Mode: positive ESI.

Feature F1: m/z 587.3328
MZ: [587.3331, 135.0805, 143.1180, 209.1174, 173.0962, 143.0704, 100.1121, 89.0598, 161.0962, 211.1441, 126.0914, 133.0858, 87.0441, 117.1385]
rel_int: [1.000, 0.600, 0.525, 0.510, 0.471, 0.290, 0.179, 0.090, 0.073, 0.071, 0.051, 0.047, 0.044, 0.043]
Small ions: 143.1180 C7H15N2O+, 143.0704 C7H11O3+, 135.0805 C9H11O+, 126.0914 C7H12NO+, 117.1385 C6H17N2+, 100.1121 C6H14N+, 89.0598 C4H9O2+, 87.0441 C4H7O2+. Tentative formulas, best first: C32H47N2O8+, score 0.25. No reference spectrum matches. Elutes at 223 s.

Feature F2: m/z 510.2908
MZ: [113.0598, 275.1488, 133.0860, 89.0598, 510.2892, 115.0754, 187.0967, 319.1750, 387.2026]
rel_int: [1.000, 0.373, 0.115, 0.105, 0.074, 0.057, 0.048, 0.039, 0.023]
Likely formula C23H40O11 ([M+NH4]+, ion C23H44NO11+). (p = 0.75). Elutes at 224 s.
Peak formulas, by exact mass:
510.2892 = precursor
275.1488 = C13H23O6+
187.0967 = C9H15O4+
133.0860 = C6H13O3+
115.0754 = C6H11O2+
113.0598 = C6H9O2+
89.0598 = C4H9O2+

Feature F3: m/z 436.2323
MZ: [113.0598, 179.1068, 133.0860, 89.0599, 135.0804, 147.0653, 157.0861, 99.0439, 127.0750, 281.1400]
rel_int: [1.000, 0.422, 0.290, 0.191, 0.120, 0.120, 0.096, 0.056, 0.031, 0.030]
Tentative composition C23H34NO7+. This ion alone may not settle the call. (p = 0.77). Elutes at 225 s.
Peak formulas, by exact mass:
179.1068 = C11H15O2+
157.0861 = C8H13O3+
147.0653 = C6H11O4+
135.0804 = C9H11O+
133.0860 = C6H13O3+
113.0598 = C6H9O2+
99.0439 = C5H7O2+
89.0599 = C4H9O2+

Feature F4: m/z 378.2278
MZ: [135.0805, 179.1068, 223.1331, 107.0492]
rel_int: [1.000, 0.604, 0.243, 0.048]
[M+NH4]+ of C21H28O5, probably CC(C)(c1ccc(OCCO)cc1)c1ccc(OCCOCCO)cc1. Class: Benzene and substituted derivatives. (p = 0.81). Elutes at 226 s.
Peak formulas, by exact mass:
223.1331 = C13H19O3+ (piece *C(C)(C)c1ccc(OCCOCCO)cc1)
179.1068 = C11H15O2+ (piece *C(C)(C)c1ccc(OCCO)cc1)
135.0805 = C9H11O+
107.0492 = C7H7O+
Possible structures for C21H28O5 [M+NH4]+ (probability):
CC(C)(c1ccc(OCCO)cc1)c1ccc(OCCOCCO)cc1 0.81
none of these 0.19

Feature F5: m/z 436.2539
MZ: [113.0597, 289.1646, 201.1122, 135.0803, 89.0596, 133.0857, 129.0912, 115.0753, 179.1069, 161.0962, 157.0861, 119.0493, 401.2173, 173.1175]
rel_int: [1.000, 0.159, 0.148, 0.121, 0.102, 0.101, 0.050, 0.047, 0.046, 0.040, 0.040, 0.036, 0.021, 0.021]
Likely formula C20H34O9 ([M+NH4]+, ion C20H38NO9+). (p = 0.90). Elutes at 233 s.
Peak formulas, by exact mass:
289.1646 = C14H25O6+
201.1122 = C10H17O4+
179.1069 = C11H15O2+
161.0962 = C11H13O+
135.0803 = C9H11O+
133.0857 = C6H13O3+
129.0912 = C7H13O2+
115.0753 = C6H11O2+
113.0597 = C6H9O2+
89.0596 = C4H9O2+
Possible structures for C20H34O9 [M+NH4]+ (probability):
C=C(C)C(=O)OCCOCCOCCOCCOCCOCCOC(=O)C(=C)C 0.15
none of these 0.85

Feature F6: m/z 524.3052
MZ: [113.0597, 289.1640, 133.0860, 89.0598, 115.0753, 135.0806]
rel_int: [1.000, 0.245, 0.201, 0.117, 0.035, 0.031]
Tentative formulas, best first: C24H46NO11+, score 0.79. If right, neutral C24H42O11, [M+NH4]+. If C24H46NO11+: fragments: 289.1640 C14H25O6+, 133.0860 C6H13O3+, 113.0597 C6H9O2+, 89.0598 C4H9O2+. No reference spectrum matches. Elutes at 236 s.

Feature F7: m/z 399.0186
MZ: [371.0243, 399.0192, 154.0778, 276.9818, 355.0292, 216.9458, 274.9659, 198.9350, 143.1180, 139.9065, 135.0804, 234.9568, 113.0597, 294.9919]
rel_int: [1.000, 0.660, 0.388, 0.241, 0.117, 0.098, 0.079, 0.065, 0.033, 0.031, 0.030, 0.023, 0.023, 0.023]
Precursor loses CO to 371.0243, CO2 to 355.0292. Tentative formulas, best first: C15H16BrN2O6+, score 0.21. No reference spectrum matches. Elutes at 238 s.

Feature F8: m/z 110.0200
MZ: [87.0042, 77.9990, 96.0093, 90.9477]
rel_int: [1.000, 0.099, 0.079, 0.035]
Probably not a sample metabolite as such: magnesium adduct ion, MgC2H4N3O+. This scan alone may not settle the call. (p = 0.90). Elutes at 239 s.

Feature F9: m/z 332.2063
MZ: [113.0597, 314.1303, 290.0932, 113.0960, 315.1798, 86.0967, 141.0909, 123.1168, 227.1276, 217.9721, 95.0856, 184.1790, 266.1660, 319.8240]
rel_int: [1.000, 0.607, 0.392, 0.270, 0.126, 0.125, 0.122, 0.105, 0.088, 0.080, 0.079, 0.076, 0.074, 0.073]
Composition C16H30NO6+; not identified further. This scan alone may not settle the call. (p = 0.91). Elutes at 240 s.
Peak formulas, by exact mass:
315.1798 = C16H27O6+
227.1276 = C12H19O4+
141.0909 = C8H13O2+
123.1168 = C9H15+
113.0960 = C7H13O+
113.0597 = C6H9O2+
95.0856 = C7H11+

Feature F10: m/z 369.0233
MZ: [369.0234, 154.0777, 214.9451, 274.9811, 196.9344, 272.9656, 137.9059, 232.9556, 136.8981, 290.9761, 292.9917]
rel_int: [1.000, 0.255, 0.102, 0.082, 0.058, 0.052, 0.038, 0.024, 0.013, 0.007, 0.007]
Likely inorganic or metal-containing ion. (p = 0.80). Elutes at 244 s.

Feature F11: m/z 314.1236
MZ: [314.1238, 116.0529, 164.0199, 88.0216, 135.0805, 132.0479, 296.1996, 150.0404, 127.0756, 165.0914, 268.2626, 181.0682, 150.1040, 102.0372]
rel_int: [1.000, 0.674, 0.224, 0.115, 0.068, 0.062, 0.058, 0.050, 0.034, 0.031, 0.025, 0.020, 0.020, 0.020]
Tentative formulas, best first: C15H24NO2S2+, score 0.73. If right, neutral C15H23NO2S2, [M+H]+. If C15H24NO2S2+: peaks explained: 165.0914 C10H13O2+, 164.0199 C5H10NOS2+, 150.0404 C5H12NS2+, 135.0805 C9H11O+, 132.0479 C5H10NOS+, 127.0756 C7H11O2+, 116.0529 C5H10NS+, 88.0216 C3H6NS+. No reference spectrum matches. Elutes at 244 s.

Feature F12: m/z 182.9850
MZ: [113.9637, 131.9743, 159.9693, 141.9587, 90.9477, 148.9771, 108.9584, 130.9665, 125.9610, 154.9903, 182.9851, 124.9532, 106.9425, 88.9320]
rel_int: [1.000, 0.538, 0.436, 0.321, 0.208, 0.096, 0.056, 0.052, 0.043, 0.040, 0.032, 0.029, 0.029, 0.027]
Probably not a sample metabolite as such: iron adduct ion, FeC5H7N2O2+. (p = 0.91). Elutes at 244 s.

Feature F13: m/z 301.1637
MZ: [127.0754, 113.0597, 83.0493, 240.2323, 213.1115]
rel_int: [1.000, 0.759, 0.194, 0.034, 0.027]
Likely formula C15H24O6 ([M+H]+, ion C15H25O6+). (p = 0.90). Elutes at 248 s.
Peak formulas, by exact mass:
127.0754 = C7H11O2+
113.0597 = C6H9O2+
83.0493 = C5H7O+
Possible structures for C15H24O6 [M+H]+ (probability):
C=C(C)C(=O)OCCOCCOCCOC(=O)C(C)=CC (in silico) 0.20
none of these 0.80

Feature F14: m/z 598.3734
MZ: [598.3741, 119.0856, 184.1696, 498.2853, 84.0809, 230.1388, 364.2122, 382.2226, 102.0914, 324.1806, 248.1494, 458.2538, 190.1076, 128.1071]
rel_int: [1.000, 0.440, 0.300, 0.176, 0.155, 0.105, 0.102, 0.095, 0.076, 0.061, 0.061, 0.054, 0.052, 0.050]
Tentative formulas, best first: C35H52NO7+, score 0.72. If C35H52NO7+: fragment formulas: 498.2853 C29H40NO6+, 458.2538 C26H36NO6+, 382.2226 C20H32NO6+, 364.2122 C20H30NO5+, 324.1806 C17H26NO5+, 248.1494 C11H22NO5+, 230.1388 C11H20NO4+, 190.1076 C8H16NO4+, 184.1696 C11H22NO+, 128.1071 C7H14NO+, 119.0856 C9H11+, 102.0914 C5H12NO+, 84.0809 C5H10N+. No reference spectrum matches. Elutes at 250 s.

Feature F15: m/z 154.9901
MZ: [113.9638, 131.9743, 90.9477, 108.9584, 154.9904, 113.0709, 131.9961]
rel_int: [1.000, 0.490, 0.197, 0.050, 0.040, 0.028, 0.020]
Likely inorganic or metal-containing ion. (p = 0.80). Elutes at 251 s.

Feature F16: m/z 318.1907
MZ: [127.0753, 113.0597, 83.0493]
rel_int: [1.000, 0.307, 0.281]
Likely formula C15H24O6 ([M+NH4]+, ion C15H28NO6+). (p = 0.97). Elutes at 252 s.
Peak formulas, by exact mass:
127.0753 = C7H11O2+
113.0597 = C6H9O2+
83.0493 = C5H7O+
Possible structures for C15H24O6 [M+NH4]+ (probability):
C=C(C)C(=O)OCCOCCOCCOC(=O)C(C)=CC (in silico) 0.21
none of these 0.79

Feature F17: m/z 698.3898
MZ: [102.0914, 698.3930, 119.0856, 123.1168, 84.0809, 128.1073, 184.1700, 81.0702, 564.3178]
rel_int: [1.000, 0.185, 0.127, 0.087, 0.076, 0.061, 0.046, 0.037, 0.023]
Tentative formulas, best first: C39H56NO10+, score 0.57. If C39H56NO10+: main product ions: 184.1700 C11H22NO+, 128.1073 C7H14NO+, 123.1168 C9H15+, 119.0856 C9H11+, 102.0914 C5H12NO+, 84.0809 C5H10N+. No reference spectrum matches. Elutes at 252 s.

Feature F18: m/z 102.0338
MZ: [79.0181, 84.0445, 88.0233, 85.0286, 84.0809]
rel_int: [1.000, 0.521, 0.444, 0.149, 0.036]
No formula scored well. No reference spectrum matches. Elutes at 256 s.

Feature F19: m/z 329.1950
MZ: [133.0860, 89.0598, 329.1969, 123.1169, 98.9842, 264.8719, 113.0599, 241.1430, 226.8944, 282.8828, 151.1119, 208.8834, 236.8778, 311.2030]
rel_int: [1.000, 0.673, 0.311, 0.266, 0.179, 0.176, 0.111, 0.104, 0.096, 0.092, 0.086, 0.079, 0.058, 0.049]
Tentative composition C17H29O6+. (p = 0.51). Elutes at 256 s.
Peak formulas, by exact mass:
329.1969 = precursor
241.1430 = C13H21O4+
151.1119 = C10H15O+
133.0860 = C6H13O3+
123.1169 = C9H15+
113.0599 = C6H9O2+
89.0598 = C4H9O2+

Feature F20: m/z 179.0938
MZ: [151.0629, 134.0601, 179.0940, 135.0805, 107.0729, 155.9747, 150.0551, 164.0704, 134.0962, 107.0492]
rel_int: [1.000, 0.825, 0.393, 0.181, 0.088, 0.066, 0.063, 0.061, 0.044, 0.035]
Precursor loses C2H4 to 151.0629. Small ions: 135.0805 C9H11O+. No formula scored well. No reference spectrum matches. Elutes at 257 s.

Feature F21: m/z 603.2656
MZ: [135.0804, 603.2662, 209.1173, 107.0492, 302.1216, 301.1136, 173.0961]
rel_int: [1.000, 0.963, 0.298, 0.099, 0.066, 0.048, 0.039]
Tentative formulas, best first: C28H43O14+, score 0.73. If right, neutral C28H42O14, [M+H]+. If C28H43O14+: peaks explained: 301.1136 C10H21O10+, 209.1173 C12H17O3+, 135.0804 C9H11O+, 107.0492 C7H7O+. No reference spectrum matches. Elutes at 258 s.

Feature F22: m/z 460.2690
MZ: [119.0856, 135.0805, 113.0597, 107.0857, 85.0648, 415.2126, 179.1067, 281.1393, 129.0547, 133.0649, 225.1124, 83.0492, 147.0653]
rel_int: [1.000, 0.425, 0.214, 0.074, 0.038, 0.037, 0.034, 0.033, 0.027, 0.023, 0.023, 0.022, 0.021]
Tentatively N=C(N)c1ccc(OCCCC2CCN(CCCOc3ccc(C(=N)N)cc3)CC2)cc1 (C25H35N5O2, [M+Na]+). This scan alone may not settle the call. (p = 0.59). Elutes at 259 s.
Peak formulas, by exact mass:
135.0805 = C9H11O+
119.0856 = C9H11+
113.0597 = C6H9O2+
107.0857 = C8H11+
Possible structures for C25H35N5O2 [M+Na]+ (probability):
N=C(N)c1ccc(OCCCC2CCN(CCCOc3ccc(C(=N)N)cc3)CC2)cc1 0.59
none of these 0.41

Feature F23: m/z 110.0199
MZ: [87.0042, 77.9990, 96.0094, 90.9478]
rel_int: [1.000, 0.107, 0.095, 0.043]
Probably not a sample metabolite as such: magnesium adduct ion, MgC2H4N3O+. This scan alone may not settle the call. (p = 0.90). Elutes at 262 s.

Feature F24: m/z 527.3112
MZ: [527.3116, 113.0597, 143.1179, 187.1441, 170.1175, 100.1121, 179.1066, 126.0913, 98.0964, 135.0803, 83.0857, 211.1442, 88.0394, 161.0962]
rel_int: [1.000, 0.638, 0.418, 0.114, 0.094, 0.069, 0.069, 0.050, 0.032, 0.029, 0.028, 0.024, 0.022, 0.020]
Tentative formulas, best first: C30H43N2O6+, score 0.65. If C30H43N2O6+: assigned ions: 187.1441 C9H19N2O2+, 179.1066 C11H15O2+, 170.1175 C9H16NO2+, 143.1179 C7H15N2O+, 135.0803 C9H11O+, 126.0913 C7H12NO+, 113.0597 C6H9O2+, 100.1121 C6H14N+, 98.0964 C6H12N+, 83.0857 C6H11+. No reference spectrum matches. Elutes at 262 s.

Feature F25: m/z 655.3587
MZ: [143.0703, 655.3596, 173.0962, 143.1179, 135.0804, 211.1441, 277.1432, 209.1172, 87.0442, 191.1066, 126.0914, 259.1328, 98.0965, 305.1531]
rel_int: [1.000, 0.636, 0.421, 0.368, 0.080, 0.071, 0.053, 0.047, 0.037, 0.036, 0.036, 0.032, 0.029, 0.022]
Small ions: 143.1179 C7H15N2O+, 143.0703 C7H11O3+. Tentative formulas, best first: C36H51N2O9+, score 0.12. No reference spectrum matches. Elutes at 264 s.

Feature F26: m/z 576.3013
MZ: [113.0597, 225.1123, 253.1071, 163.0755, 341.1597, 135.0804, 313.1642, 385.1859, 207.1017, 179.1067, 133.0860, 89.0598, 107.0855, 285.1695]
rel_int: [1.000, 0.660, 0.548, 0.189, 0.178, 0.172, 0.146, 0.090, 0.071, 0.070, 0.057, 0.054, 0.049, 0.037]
Likely formula C27H42O12 ([M+NH4]+, ion C27H46NO12+). Class: Carboxylic acids and derivatives. (p = 0.89). Elutes at 266 s.
Peak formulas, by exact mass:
385.1859 = C19H29O8+
341.1597 = C17H25O7+
313.1642 = C16H25O6+
253.1071 = C13H17O5+
225.1123 = C12H17O4+
207.1017 = C12H15O3+
179.1067 = C11H15O2+
163.0755 = C10H11O2+
135.0804 = C9H11O+
133.0860 = C6H13O3+
113.0597 = C6H9O2+
107.0855 = C8H11+
89.0598 = C4H9O2+

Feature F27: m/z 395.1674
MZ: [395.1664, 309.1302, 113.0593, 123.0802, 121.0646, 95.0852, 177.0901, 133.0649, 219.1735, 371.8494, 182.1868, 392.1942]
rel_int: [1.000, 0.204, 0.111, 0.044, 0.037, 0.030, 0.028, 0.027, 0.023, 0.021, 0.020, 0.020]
Likely formula C18H28O8 ([M+Na]+, ion C18H28NaO8+). (p = 0.72). Elutes at 266 s.
Peak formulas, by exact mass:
395.1664 = precursor
309.1302 = C14H22NaO6+
219.1735 = C15H23O+
177.0901 = C11H13O2+
133.0649 = C9H9O+
123.0802 = C8H11O+
121.0646 = C8H9O+
113.0593 = C6H9O2+
95.0852 = C7H11+

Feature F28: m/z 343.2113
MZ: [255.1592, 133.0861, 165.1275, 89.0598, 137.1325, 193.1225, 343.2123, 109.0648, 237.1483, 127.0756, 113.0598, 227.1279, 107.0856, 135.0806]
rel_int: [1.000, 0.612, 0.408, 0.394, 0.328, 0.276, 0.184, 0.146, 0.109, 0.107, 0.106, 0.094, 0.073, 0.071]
Tentative composition C18H31O6+. (p = 0.83). Elutes at 266 s.
Peak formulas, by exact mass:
343.2123 = precursor
255.1592 = C14H23O4+
237.1483 = C14H21O3+
227.1279 = C12H19O4+
193.1225 = C12H17O2+
165.1275 = C11H17O+
137.1325 = C10H17+
135.0806 = C9H11O+
133.0861 = C6H13O3+
127.0756 = C7H11O2+
113.0598 = C6H9O2+
109.0648 = C7H9O+
107.0856 = C8H11+
89.0598 = C4H9O2+

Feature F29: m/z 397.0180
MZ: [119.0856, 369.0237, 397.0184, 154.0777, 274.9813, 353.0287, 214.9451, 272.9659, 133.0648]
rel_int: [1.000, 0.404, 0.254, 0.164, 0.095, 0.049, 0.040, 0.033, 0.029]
Precursor loses CO to 369.0237. Small ions: 119.0856 C9H11+. Tentative formulas, best first: C19H14BrN2O3+, score 0.17. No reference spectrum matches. Elutes at 267 s.

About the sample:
Organism or sample type: Homo sapiens
Acquired on: Q Exactive
Sample: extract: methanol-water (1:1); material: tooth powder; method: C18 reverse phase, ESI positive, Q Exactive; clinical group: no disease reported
Project: phase2 1000 teeth
Keywords: Teeth, Stains
Repository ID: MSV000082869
